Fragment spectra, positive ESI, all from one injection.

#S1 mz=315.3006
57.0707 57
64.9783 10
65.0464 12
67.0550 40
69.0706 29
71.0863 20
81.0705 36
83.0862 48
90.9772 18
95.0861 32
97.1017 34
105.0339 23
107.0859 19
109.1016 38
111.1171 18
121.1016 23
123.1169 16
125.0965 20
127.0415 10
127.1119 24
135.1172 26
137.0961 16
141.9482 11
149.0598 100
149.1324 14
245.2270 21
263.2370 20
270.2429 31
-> Tentative composition C18H39N2O2+. Another ion of the same compound would help confirm this. Confidence 0.73. Retention 307 s.

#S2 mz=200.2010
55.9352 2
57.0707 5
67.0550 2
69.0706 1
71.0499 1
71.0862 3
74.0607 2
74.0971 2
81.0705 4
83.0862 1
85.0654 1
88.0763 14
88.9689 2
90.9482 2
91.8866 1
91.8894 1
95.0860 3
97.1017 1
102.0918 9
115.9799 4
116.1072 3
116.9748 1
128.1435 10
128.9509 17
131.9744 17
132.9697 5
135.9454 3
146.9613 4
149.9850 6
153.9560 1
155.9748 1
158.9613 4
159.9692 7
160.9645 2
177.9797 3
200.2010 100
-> Ion C12H26NO+, likely [M+H]+ of C12H25NO; structure open. Retention 310 s.

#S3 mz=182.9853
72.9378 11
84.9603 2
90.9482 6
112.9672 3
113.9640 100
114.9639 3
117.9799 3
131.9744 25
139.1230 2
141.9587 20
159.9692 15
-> Reads as inorganic or metal-containing ion. Confidence 0.80. Retention 311 s.

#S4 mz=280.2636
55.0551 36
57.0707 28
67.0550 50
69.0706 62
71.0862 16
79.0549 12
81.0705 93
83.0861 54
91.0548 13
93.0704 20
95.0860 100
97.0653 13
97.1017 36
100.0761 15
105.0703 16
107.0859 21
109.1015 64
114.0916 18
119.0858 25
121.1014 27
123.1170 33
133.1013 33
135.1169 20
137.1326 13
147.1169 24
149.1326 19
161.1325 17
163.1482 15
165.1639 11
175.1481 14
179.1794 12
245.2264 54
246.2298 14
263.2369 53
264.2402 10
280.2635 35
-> A weak lead: FA 18:2 amide, C18H33NO, [M+H]+. Confidence 0.66. Retention 312 s.

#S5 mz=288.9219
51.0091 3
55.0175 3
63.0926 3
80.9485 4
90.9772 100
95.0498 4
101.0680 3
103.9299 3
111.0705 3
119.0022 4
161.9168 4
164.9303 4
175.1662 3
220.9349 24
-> Reads as inorganic or metal-containing ion. Confidence 0.80. Retention 312 s.

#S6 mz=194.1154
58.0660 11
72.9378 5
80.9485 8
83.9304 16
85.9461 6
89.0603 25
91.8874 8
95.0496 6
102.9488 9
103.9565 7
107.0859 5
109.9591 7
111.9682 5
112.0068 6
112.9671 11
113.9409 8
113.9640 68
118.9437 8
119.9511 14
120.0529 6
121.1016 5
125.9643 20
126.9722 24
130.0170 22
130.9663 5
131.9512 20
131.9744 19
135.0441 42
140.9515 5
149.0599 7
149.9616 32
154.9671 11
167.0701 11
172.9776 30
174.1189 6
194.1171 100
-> Reads as inorganic or metal-containing ion. A better scan would help confirm this. Confidence 0.78. Retention 313 s.

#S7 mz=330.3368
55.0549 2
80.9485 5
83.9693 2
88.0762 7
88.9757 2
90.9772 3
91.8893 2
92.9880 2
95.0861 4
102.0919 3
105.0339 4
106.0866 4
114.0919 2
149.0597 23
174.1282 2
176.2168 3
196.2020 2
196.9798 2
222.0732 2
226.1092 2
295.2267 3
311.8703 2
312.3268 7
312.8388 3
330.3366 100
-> Composition C20H44NO2+; not identified further. Retention 314 s.

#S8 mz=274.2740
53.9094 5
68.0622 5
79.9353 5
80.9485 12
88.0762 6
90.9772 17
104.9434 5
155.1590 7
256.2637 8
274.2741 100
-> Tentative composition C16H36NO2+. Retention 314 s.

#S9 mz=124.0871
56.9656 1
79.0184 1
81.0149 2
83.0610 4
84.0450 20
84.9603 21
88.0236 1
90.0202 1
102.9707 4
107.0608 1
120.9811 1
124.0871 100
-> Tentative composition C6H10N3+. A better scan would help confirm this. Retention 315 s.

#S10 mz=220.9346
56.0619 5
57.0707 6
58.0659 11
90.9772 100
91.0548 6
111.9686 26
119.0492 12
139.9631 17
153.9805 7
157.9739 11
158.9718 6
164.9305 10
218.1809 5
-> Reads as inorganic or metal-containing ion. Confidence 0.80. Retention 315 s.

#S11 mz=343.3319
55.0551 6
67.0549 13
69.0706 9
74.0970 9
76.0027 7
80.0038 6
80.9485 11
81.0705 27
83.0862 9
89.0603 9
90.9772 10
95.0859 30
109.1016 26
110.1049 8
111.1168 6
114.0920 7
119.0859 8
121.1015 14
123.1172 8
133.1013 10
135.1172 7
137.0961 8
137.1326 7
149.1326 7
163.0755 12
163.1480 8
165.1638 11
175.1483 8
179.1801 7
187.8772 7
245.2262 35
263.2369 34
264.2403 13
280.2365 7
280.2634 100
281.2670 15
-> Ranked ion formulas (unconfirmed): C20H43N2O2+ (score 0.39, explains 69%). Retention 317 s.

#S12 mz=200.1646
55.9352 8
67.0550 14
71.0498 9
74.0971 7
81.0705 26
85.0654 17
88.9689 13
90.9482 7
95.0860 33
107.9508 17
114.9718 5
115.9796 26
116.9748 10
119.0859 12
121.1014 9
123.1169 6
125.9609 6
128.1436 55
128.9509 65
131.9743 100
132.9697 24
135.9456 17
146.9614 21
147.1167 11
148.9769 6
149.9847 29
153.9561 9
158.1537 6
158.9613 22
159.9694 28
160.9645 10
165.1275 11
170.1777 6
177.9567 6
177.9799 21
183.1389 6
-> Tentative composition C11H22NO2+. Some main peaks are unassigned, so the spectrum may be mixed. Retention 317 s.

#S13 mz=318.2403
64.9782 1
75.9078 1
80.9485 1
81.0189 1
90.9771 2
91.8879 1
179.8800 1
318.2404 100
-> Composition C18H33NNaO2+; not identified further. Another ion of the same compound would help confirm this. Retention 317 s.

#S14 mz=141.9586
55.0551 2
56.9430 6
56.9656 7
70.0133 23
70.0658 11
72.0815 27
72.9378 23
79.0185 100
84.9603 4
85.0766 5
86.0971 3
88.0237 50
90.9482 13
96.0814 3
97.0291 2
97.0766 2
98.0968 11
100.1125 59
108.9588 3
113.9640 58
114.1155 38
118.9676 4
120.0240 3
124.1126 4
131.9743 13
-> Probably not a sample metabolite as such: iron adduct ion, FeC3H4NO2+. A better scan would help confirm this. Confidence 0.95. Retention 318 s.

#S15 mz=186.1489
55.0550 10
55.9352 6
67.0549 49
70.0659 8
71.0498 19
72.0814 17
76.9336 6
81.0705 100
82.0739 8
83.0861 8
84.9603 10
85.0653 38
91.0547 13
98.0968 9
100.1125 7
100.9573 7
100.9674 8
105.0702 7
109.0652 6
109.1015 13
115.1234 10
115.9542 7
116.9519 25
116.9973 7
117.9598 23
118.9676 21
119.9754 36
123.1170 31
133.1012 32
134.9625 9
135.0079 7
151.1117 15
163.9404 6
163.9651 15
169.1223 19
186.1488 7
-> Ion C10H20NO2+, likely [M+NH4]+ of C10H16O2; structure open. Confidence 0.77. Retention 318 s.

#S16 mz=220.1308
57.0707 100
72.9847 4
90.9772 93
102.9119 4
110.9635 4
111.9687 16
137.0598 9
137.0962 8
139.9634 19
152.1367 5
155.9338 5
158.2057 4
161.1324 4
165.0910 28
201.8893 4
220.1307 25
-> Reads as inorganic or metal-containing ion. A better scan would help confirm this. Confidence 0.78. Retention 318 s.

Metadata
Mass spectrometer: Q Exactive
Study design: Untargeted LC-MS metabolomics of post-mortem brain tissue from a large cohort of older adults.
Run type: blank
Data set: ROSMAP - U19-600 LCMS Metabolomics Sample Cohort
